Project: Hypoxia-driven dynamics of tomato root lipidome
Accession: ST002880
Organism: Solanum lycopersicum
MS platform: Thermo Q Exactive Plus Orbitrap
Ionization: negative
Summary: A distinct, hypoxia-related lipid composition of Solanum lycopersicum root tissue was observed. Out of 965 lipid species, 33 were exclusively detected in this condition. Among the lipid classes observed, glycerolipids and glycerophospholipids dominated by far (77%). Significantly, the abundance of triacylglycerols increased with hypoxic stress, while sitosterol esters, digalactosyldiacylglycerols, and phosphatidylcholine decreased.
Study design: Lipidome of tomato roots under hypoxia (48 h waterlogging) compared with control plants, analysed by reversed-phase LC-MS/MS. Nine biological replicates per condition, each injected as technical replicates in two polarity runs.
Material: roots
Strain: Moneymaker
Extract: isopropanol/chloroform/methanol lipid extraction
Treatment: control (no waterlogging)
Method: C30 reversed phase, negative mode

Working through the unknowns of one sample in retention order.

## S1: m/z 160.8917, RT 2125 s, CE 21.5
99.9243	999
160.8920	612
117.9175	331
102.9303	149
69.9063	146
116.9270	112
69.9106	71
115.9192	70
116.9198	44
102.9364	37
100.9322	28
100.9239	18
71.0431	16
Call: Likely inorganic or metal-containing ion. The spectrum may be mixed.

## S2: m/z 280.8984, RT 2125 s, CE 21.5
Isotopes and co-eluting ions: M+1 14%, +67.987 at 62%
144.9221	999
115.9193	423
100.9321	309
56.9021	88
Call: Likely inorganic or metal-containing ion.

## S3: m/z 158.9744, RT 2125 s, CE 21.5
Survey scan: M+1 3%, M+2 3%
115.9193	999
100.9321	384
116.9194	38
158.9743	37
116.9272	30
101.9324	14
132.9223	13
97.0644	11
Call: Likely inorganic or metal-containing ion.

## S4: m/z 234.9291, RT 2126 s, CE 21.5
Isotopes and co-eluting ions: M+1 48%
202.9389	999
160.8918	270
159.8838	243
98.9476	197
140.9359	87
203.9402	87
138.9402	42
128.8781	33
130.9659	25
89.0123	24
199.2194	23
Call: Likely inorganic or metal-containing ion.

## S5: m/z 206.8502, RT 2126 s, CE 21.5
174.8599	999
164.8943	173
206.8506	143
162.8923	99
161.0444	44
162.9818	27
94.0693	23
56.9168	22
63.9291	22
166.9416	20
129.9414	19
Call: Likely inorganic or metal-containing ion.

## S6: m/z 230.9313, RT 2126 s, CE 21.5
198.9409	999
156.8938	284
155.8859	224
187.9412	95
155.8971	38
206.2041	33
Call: Likely inorganic or metal-containing ion.

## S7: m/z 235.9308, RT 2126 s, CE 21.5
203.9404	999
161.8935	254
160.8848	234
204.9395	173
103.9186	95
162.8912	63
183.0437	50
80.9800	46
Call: Likely inorganic or metal-containing ion. The spectrum may be mixed.

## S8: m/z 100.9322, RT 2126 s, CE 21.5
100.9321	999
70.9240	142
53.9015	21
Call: Likely inorganic or metal-containing ion. This scan alone may not settle the call.

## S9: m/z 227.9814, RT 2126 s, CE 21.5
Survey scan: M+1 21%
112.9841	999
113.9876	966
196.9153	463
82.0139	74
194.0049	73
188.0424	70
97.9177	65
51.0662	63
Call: Likely inorganic or metal-containing ion.

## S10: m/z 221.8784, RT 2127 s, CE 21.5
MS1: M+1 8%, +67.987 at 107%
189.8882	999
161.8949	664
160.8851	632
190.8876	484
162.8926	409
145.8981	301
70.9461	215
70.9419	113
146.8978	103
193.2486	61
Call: Likely inorganic or metal-containing ion.

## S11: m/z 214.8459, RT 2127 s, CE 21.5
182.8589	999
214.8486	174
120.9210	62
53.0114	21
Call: Likely inorganic or metal-containing ion. This scan alone may not settle the call. The spectrum may be mixed.

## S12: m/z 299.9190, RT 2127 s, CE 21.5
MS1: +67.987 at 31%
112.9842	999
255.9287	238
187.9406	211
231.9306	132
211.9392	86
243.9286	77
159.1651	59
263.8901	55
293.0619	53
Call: Likely inorganic or metal-containing ion.

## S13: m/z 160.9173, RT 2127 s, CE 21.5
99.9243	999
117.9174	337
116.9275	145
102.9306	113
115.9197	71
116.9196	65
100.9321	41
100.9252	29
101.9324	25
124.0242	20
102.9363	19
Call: Likely inorganic or metal-containing ion. The spectrum may be mixed.

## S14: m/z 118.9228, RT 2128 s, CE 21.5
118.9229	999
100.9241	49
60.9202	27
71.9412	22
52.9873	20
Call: Likely inorganic or metal-containing ion. The spectrum may be mixed.

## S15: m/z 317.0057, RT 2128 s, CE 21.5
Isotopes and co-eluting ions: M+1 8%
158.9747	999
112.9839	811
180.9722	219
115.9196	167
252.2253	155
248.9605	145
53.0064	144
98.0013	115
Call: Likely inorganic or metal-containing ion.
